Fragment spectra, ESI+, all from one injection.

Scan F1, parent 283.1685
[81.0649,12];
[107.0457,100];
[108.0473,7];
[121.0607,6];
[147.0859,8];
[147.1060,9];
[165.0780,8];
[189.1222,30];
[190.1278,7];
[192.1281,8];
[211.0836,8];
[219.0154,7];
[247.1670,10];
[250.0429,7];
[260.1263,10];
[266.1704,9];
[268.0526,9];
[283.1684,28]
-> Ion formula probably C19H23O2+. A better scan would help confirm this. Some main peaks are unassigned, so the spectrum may be mixed. Observed at 3.5 min.

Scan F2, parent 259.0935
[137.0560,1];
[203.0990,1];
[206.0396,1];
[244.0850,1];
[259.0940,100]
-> Ion formula probably C13H16NaO4+. Observed at 3.5 min.

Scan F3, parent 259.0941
[97.0630,1];
[105.0294,1] <C5H6NaO+ loss of C8H10O3>;
[151.0496,1];
[200.9837,1];
[259.0936,100] <precursor>
-> Ion formula probably C13H16NaO4+. Observed at 3.5 min.
Possible structures for C13H16O4 [M+Na]+ (probability): 0.14 Asarumin B, COC(=O)C(OC(=O)c1ccccc1)C(C)C; 0.86 none of these

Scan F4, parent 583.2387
[169.0873,4];
[201.1263,10] <C14H17O+>;
[267.1526,8];
[333.1369,4] <C11H25O11+>;
[337.1057,6] <C11H22NaO10+>;
[403.1824,7];
[439.3080,4];
[463.1972,18] <C24H31O9+ loss of C2H9NaO4>;
[464.2022,8];
[523.2145,24];
[524.2133,8];
[558.0237,4];
[579.2796,3];
[580.3592,9];
[581.2461,3];
[581.2885,6];
[581.3686,7];
[583.2379,100] <precursor>
-> Ion formula probably C26H40NaO13+. A better scan would help confirm this. Observed at 3.6 min.

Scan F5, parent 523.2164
[187.1170,2];
[201.1250,8];
[223.1147,2] <C9H19O6+>;
[261.0983,2] <C11H17O7+>;
[307.1521,2];
[343.1569,4] <C13H27O10+ loss of C11H9NaO>;
[387.2146,2];
[403.1746,2];
[419.1487,2];
[463.1919,21] <C22H32NaO9+ loss of C2H4O2>;
[464.1956,3];
[465.2014,3];
[487.3591,2];
[520.2959,2];
[520.3425,3];
[521.2674,3];
[521.3374,12];
[523.2150,100] <precursor>
-> Ion formula probably C24H36NaO11+. A better scan would help confirm this. Observed at 3.6 min.

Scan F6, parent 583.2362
[201.1246,2];
[261.1474,3];
[283.1302,2];
[337.1056,3] <C11H22NaO10+>;
[338.1050,2];
[381.1929,2] <C20H29O7+>;
[403.1490,3];
[403.1761,3] <C15H31O12+ loss of C11H9NaO>;
[436.2216,3];
[463.1929,4];
[464.1929,6];
[523.2158,14];
[524.2254,9];
[546.2107,2];
[580.3450,5];
[581.2598,5];
[581.3585,5];
[583.2363,100] <precursor>
-> Ion formula probably C26H40NaO13+. A better scan would help confirm this. Observed at 3.6 min.

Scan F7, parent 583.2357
[133.0848,2] <C6H13O3+>;
[143.0828,2];
[201.1287,8];
[283.1339,2] <C18H19O3+>;
[337.1073,3] <C11H22NaO10+>;
[343.1526,3] <C18H24NaO5+>;
[403.1711,3] <C20H28NaO7+ loss of C6H12O6>;
[463.1936,10];
[464.2001,5];
[523.2136,18] <C24H36NaO11+ loss of C2H4O2>;
[524.1521,3];
[524.2172,8];
[558.0040,2];
[580.3539,3];
[581.2321,2];
[581.3366,4];
[581.3724,8];
[583.2365,100] <precursor>
-> Ion formula probably C26H40NaO13+. A better scan would help confirm this. Observed at 3.6 min.

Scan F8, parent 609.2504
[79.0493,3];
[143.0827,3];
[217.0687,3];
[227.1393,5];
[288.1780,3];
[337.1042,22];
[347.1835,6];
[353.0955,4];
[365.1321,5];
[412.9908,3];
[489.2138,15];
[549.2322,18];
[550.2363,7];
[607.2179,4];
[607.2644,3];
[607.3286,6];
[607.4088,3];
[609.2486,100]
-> Composition C28H42NaO13+; not identified further. A better scan would help confirm this. Observed at 3.7 min.

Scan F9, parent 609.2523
[143.0835,2];
[227.1444,4] <C16H19O+>;
[265.1409,2];
[267.1569,3];
[337.1001,9];
[338.1122,2];
[346.6915,2];
[353.1899,2] <C17H30NaO6+>;
[375.2469,2] <C21H36NaO4+>;
[429.1982,2];
[489.2171,4];
[549.2318,19];
[550.2329,7];
[551.2361,2];
[606.3071,2];
[606.4152,2];
[607.3012,2];
[609.2516,100] <precursor>
-> Ion formula probably C28H42NaO13+. A better scan would help confirm this. Observed at 3.7 min.

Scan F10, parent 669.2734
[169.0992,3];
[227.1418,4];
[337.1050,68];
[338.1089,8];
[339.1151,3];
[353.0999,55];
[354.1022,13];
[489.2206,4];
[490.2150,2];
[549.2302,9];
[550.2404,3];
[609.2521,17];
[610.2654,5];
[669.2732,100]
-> Ion formula probably C30H46NaO15+. Observed at 3.7 min.

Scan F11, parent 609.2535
[227.1431,3] <C16H19O+>;
[289.1655,2] <C14H25O6+>;
[332.2329,3];
[337.0782,2] <C12H17O11+>;
[354.0988,3];
[369.1626,3] <C20H26NaO5+>;
[407.2050,3];
[429.1899,2] <C22H30NaO7+ loss of C6H12O6>;
[472.2106,2];
[489.2074,6];
[549.2300,25];
[550.2365,5];
[592.3529,3];
[600.3552,4];
[606.3661,3];
[607.2913,5];
[607.3776,4];
[609.2529,100] <precursor>
-> Ion C28H42NaO13+, likely [M+Na]+ of C28H42O13; structure open. A better scan would help confirm this. Observed at 3.7 min.

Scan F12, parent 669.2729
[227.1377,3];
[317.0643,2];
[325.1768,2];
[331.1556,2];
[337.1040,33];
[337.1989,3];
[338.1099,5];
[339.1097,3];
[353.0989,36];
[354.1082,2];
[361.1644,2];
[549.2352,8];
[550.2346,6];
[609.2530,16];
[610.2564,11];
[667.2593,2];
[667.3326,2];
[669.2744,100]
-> Mass differences fit C2H4O2 to 609.2530. Observed at 3.7 min.

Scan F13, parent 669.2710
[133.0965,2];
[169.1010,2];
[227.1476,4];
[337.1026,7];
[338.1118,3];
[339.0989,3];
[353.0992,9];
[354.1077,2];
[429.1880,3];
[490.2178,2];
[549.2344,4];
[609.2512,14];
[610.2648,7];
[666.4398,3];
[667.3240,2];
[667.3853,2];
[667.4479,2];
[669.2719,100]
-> Mass differences fit C2H4O2 to 609.2512. Fragments with one fitting formula: 169.1010 C13H13+. Observed at 3.8 min.

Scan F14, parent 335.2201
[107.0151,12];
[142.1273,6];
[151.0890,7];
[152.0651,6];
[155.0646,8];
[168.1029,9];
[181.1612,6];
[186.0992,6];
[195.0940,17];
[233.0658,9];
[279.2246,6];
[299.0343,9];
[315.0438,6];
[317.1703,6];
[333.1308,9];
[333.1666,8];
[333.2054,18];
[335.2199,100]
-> Ion formula probably C20H31O4+. A better scan would help confirm this. Observed at 3.8 min.

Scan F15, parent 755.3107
[207.1369,2] <C13H19O2+>;
[253.1357,2];
[313.1837,3] <C13H29O8+>;
[395.1781,3];
[423.7321,2];
[445.2296,2] <C18H37O12+>;
[455.1960,2];
[515.2243,3];
[575.2441,4] <C28H40NaO11+ loss of C6H12O6>;
[635.2681,6];
[636.2795,4];
[695.2887,18];
[696.2950,8];
[697.2812,2];
[698.3134,2];
[753.4066,2];
[753.4872,3];
[755.3088,100] <precursor>
-> Ion formula probably C34H52NaO17+. A better scan would help confirm this. Observed at 3.8 min.

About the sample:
Organism or sample type: Homo sapiens
Mass spectrometer: maXis
Material: skin
Clinical group: healthy
Title: DrugMetabolism
Tags: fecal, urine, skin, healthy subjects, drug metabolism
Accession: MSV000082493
